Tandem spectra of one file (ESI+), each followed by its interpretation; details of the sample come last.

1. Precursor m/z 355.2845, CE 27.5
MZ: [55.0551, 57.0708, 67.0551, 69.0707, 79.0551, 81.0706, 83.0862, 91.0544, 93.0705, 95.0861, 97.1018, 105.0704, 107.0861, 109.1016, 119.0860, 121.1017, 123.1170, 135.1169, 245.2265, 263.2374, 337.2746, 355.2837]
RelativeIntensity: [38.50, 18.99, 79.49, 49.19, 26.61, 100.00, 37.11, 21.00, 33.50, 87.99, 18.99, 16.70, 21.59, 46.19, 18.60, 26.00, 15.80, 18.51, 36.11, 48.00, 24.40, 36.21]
Ion C21H39O4+, likely [M+H]+ of C21H38O4; structure open.
Assigned peaks: 55.0551 C4H7+; 57.0708 C4H9+; 67.0551 C5H7+; 69.0707 C5H9+; 79.0551 C6H7+; 81.0706 C6H9+; 83.0862 C6H11+; 91.0544 C7H7+; 93.0705 C7H9+; 95.0861 C7H11+; 97.1018 C7H13+; 105.0704 C8H9+; 107.0861 C8H11+; 109.1016 C8H13+; 119.0860 C9H11+; 121.1017 C9H13+; 123.1170 C9H15+; 135.1169 C10H15+; 245.2265 C18H29+ (loss of C3H10O4); 263.2374 C18H31O+ (loss of C3H8O3); 337.2746 C21H37O3+ (loss of H2O); 355.2837 C21H39O4+ precursor

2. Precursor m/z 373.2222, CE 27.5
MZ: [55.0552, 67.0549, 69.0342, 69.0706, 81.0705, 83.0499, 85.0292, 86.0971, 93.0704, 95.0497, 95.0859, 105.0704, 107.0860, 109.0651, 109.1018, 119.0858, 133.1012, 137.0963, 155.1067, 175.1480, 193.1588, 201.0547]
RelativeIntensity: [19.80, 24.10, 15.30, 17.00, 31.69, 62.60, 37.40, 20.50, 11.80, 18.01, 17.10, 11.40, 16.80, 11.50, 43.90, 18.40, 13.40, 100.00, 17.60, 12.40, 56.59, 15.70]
Losses from the precursor: C6H12O6 to 193.1588. Small ions: 137.0963 C9H13O+, 133.1012 C10H13+, 119.0858 C9H11+, 109.1018 C8H13+, 109.0651 C7H9O+, 107.0860 C8H11+, 105.0704 C8H9+, 95.0859 C7H11+, 95.0497 C6H7O+, 93.0704 C7H9+, 86.0971 C5H12N+, 85.0292 C4H5O2+, 83.0499 C5H7O+, 81.0705 C6H9+, 69.0706 C5H9+, 69.0342 C4H5O+, 67.0549 C5H7+. Often a marker: 86.0971 (leucine or isoleucine immonium); isomers are possible. Formula: undetermined. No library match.

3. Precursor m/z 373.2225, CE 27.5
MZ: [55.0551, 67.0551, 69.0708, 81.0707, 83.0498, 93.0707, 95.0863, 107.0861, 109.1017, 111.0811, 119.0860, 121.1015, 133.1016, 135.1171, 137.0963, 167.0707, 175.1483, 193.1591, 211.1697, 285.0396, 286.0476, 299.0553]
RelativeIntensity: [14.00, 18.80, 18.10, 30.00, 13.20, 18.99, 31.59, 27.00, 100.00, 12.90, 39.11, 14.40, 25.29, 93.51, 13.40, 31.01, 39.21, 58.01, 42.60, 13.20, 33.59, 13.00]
Ion C19H33O7+, likely [M+H]+ of C19H32O7; structure open. Likely class: Fatty Acyls.
Assigned peaks: 55.0551 C4H7+; 67.0551 C5H7+; 69.0708 C5H9+; 81.0707 C6H9+; 83.0498 C5H7O+; 93.0707 C7H9+; 95.0863 C7H11+; 107.0861 C8H11+; 109.1017 C8H13+; 111.0811 C7H11O+; 119.0860 C9H11+; 121.1015 C9H13+; 133.1016 C10H13+; 135.1171 C10H15+; 137.0963 C9H13O+; 167.0707 C9H11O3+; 175.1483 C13H19+ (loss of C6H14O7); 193.1591 C13H21O+ (loss of C6H12O6); 211.1697 C13H23O2+ (loss of C6H10O5)
Chance of each structure for C19H32O7 [M+H]+: CC1=CC(=O)CC(C)(C)C1CCC(C)OC1OC(CO)C(O)C(O)C1O (0.12); other (0.88)

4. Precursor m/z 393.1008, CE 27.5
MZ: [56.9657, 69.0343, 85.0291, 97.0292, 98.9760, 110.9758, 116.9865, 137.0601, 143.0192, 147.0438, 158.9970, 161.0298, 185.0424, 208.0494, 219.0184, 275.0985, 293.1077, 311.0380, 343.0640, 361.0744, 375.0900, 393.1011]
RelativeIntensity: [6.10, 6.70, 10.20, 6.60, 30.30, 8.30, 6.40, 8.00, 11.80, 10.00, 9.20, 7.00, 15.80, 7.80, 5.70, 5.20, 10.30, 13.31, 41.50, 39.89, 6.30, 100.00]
Losses from the precursor: H2O to 375.0900, CH4O to 361.0744. Small ions: 97.0292 C5H5O2+, 85.0291 C4H5O2+. Formula: undetermined. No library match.

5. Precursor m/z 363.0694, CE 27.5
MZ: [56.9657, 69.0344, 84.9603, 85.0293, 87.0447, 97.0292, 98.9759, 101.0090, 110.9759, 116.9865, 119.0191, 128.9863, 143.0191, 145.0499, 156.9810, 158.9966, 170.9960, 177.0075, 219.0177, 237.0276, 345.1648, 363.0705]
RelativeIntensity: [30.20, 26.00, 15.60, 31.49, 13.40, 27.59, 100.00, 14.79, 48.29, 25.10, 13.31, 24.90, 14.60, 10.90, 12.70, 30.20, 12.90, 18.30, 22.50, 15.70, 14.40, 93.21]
Small ions: 145.0499 C6H9O4+, 97.0292 C5H5O2+, 87.0447 C4H7O2+. Formula: undetermined. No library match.

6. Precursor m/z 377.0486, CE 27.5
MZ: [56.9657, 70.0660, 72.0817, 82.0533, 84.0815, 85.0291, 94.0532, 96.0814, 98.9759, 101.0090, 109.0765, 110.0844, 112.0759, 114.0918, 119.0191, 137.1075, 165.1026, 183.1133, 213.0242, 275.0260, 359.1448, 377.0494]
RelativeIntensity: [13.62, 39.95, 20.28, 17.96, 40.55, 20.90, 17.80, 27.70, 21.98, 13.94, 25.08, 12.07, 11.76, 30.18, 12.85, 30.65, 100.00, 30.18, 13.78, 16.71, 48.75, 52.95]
Small ions: 165.1026 C9H13N2O+, 137.1075 C8H13N2+, 114.0918 C6H12NO+, 112.0759 C6H10NO+, 109.0765 C6H9N2+, 96.0814 C6H10N+, 85.0291 C4H5O2+, 84.0815 C5H10N+, 70.0660 C4H8N+. Often a marker: 84.0815 (lysine or pipecolate immonium), 70.0660 (proline immonium); isomers are possible. Formula: undetermined. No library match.

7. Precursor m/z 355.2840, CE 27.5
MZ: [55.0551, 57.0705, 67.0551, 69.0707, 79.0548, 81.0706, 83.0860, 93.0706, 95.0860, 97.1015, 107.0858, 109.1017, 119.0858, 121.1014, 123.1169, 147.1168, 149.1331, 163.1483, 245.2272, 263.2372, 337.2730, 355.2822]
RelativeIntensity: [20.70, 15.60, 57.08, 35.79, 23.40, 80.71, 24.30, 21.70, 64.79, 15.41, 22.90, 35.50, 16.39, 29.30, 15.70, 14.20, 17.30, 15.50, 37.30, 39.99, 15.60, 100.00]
Small ions: 163.1483 C12H19+, 149.1331 C11H17+, 147.1168 C11H15+, 123.1169 C9H15+, 121.1014 C9H13+, 119.0858 C9H11+, 109.1017 C8H13+, 107.0858 C8H11+, 97.1015 C7H13+, 95.0860 C7H11+, 93.0706 C7H9+, 83.0860 C6H11+, 81.0706 C6H9+, 79.0548 C6H7+, 57.0705 C4H9+. Formula: undetermined. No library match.

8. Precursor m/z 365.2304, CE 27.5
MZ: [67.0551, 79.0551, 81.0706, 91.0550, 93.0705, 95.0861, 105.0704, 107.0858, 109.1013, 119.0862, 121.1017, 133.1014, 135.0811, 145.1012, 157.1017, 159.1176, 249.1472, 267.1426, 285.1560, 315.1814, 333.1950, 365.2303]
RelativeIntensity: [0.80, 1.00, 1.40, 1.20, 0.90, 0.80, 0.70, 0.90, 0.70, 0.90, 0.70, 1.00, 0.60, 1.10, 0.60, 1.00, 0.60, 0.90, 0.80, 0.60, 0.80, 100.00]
Tentative composition C19H34NaO5+.
Assigned peaks: 67.0551 C5H7+; 79.0551 C6H7+; 81.0706 C6H9+; 91.0550 C7H7+; 93.0705 C7H9+; 95.0861 C7H11+; 105.0704 C8H9+; 107.0858 C8H11+; 109.1013 C8H13+; 119.0862 C9H11+; 121.1017 C9H13+; 133.1014 C10H13+; 135.0811 C9H11O+; 145.1012 C11H13+; 157.1017 C12H13+; 159.1176 C12H15+; 249.1472 C13H22NaO3+ (loss of C6H12O2); 365.2303 C19H34NaO5+ precursor

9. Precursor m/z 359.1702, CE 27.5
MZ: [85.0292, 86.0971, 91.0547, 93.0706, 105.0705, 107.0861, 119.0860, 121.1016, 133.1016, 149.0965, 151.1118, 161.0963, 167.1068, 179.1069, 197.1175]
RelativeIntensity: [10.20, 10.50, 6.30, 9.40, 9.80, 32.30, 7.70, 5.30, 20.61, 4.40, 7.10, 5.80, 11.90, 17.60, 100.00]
Losses from the precursor: C6H10O5 to 197.1175, C6H12O6 to 179.1069. Small ions: 151.1118 C10H15O+, 133.1016 C10H13+, 121.1016 C9H13+, 119.0860 C9H11+, 107.0861 C8H11+, 105.0705 C8H9+, 93.0706 C7H9+, 91.0547 C7H7+, 86.0971 C5H12N+, 85.0292 C4H5O2+. Formula: undetermined. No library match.

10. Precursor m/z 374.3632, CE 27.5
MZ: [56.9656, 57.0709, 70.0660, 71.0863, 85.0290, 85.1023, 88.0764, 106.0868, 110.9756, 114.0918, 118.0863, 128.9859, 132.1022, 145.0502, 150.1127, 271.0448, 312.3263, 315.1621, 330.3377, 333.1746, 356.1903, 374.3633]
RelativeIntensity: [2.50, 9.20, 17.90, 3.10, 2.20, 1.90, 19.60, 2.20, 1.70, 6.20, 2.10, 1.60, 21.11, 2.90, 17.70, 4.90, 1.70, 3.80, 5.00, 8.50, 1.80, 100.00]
Tentatively hexadecyl-tris(2-hydroxyethyl)azanium, CCCCCCCCCCCCCCCC[N+](CCO)(CCO)CCO or a related isomer (C22H48NO3, [M]+). Likely class: Organonitrogen compounds.
Assigned peaks: 57.0709 C4H9+; 70.0660 C4H8N+; 71.0863 C5H11+; 85.0290 C4H5O2+; 85.1023 C6H13+; 88.0764 C4H10NO+; 106.0868 C4H12NO2+; 114.0918 C6H12NO+; 118.0863 C5H12NO2+; 132.1022 C6H14NO2+; 150.1127 C6H16NO3+; 312.3263 C20H42NO+ (loss of C2H6O2); 330.3377 C20H44NO2+ (loss of C2H4O); 374.3633 C22H48NO3+ precursor
Chance of each structure for C22H48NO3 [M]+: hexadecyl-tris(2-hydroxyethyl)azanium, CCCCCCCCCCCCCCCC[N+](CCO)(CCO)CCO (0.56); other (0.44)

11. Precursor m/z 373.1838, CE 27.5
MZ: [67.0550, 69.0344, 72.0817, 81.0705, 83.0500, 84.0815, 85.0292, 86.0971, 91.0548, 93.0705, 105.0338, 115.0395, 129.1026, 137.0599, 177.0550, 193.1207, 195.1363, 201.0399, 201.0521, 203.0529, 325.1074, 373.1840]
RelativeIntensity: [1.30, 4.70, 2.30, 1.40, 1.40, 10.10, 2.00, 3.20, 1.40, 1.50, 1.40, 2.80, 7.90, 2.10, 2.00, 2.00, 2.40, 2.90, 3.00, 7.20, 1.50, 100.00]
Losses from the precursor: C6H12O6 to 193.1207. Small ions: 129.1026 C6H13N2O+, 115.0395 C5H7O3+, 93.0705 C7H9+, 91.0548 C7H7+, 86.0971 C5H12N+, 85.0292 C4H5O2+, 84.0815 C5H10N+, 83.0500 C5H7O+, 81.0705 C6H9+, 67.0550 C5H7+. Often a marker: 86.0971 (leucine or isoleucine immonium), 84.0815 (lysine or pipecolate immonium); isomers are possible. Formula: undetermined. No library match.

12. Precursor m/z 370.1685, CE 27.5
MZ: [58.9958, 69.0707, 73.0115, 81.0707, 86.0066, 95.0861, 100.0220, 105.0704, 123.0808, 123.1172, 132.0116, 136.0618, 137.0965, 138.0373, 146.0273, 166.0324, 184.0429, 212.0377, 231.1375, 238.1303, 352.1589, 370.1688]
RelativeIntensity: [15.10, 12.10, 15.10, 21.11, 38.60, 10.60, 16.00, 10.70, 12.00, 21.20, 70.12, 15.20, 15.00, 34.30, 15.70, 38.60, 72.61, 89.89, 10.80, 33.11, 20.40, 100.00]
Ion C18H28NO5S+, likely [M+H]+ of C18H27NO5S; structure open.
Assigned peaks: 58.9958 C2H3S+; 69.0707 C5H9+; 73.0115 C3H5S+; 81.0707 C6H9+; 86.0066 C3H4NS+; 95.0861 C7H11+; 100.0220 C4H6NS+; 105.0704 C8H9+; 123.0808 C8H11O+; 123.1172 C9H15+; 132.0116 C4H6NO2S+; 136.0618 C4H10NO4+; 137.0965 C9H13O+; 138.0373 C7H8NS+; 146.0273 C5H8NO2S+; 166.0324 C8H8NOS+; 184.0429 C8H10NO2S+ (loss of C10H18O3); 212.0377 C9H10NO3S+ (loss of C9H18O2); 352.1589 C18H26NO4S+ (loss of H2O); 370.1688 C18H28NO5S+ precursor

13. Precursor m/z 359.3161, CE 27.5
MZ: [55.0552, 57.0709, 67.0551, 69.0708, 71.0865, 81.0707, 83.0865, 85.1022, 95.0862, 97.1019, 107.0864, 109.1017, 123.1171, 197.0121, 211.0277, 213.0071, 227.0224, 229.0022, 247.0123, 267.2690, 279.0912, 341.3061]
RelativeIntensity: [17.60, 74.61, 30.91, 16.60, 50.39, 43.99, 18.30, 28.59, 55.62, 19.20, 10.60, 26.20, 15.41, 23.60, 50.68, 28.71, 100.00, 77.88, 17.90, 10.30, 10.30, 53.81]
Ion formula C21H43O4+; adduct and structure open.
Assigned peaks: 55.0552 C4H7+; 57.0709 C4H9+; 67.0551 C5H7+; 69.0708 C5H9+; 71.0865 C5H11+; 81.0707 C6H9+; 83.0865 C6H11+; 85.1022 C6H13+; 95.0862 C7H11+; 97.1019 C7H13+; 107.0864 C8H11+; 109.1017 C8H13+; 123.1171 C9H15+; 267.2690 C18H35O+ (loss of C3H8O3); 341.3061 C21H41O3+ (loss of H2O)

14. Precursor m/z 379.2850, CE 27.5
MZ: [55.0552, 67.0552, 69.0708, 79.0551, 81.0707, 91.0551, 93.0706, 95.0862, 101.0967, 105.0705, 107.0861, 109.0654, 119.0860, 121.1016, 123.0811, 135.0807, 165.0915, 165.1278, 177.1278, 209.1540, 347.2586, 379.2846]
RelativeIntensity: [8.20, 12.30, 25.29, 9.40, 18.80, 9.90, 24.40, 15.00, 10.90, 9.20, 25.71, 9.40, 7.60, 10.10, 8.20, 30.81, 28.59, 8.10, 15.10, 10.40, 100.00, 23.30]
Ion C23H39O4+, likely [M+H]+ of C23H38O4; structure open.
Assigned peaks: 55.0552 C4H7+; 67.0552 C5H7+; 69.0708 C5H9+; 79.0551 C6H7+; 81.0707 C6H9+; 91.0551 C7H7+; 93.0706 C7H9+; 95.0862 C7H11+; 101.0967 C6H13O+; 105.0705 C8H9+; 107.0861 C8H11+; 109.0654 C7H9O+; 119.0860 C9H11+; 121.1016 C9H13+; 123.0811 C8H11O+; 135.0807 C9H11O+; 165.0915 C10H13O2+; 165.1278 C11H17O+; 177.1278 C12H17O+; 209.1540 C13H21O2+ (loss of C10H18O2); 347.2586 C22H35O3+ (loss of CH4O); 379.2846 C23H39O4+ precursor

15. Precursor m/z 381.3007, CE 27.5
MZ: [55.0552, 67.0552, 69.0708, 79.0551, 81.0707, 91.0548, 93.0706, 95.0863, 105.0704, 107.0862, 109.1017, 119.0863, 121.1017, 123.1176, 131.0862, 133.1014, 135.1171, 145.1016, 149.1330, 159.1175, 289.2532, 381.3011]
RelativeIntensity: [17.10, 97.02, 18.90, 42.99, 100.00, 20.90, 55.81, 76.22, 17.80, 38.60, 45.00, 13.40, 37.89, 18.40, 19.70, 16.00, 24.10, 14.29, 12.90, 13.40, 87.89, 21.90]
Ion C23H41O4+, likely [M+H]+ of C23H40O4; structure open. Likely class: Glycerolipids.
Assigned peaks: 55.0552 C4H7+; 67.0552 C5H7+; 69.0708 C5H9+; 79.0551 C6H7+; 81.0707 C6H9+; 91.0548 C7H7+; 93.0706 C7H9+; 95.0863 C7H11+; 105.0704 C8H9+; 107.0862 C8H11+; 109.1017 C8H13+; 119.0863 C9H11+; 121.1017 C9H13+; 123.1176 C9H15+; 131.0862 C10H11+; 133.1014 C10H13+; 135.1171 C10H15+; 145.1016 C11H13+; 149.1330 C11H17+; 159.1175 C12H15+; 289.2532 C20H33O+ (loss of C3H8O3); 381.3011 C23H41O4+ precursor

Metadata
Source given for the study: Euonymus alatus
Acquired on: Q Exactive
Project: Reference metabolome of Euonymus alatus, several tissues, redundant spectra removed
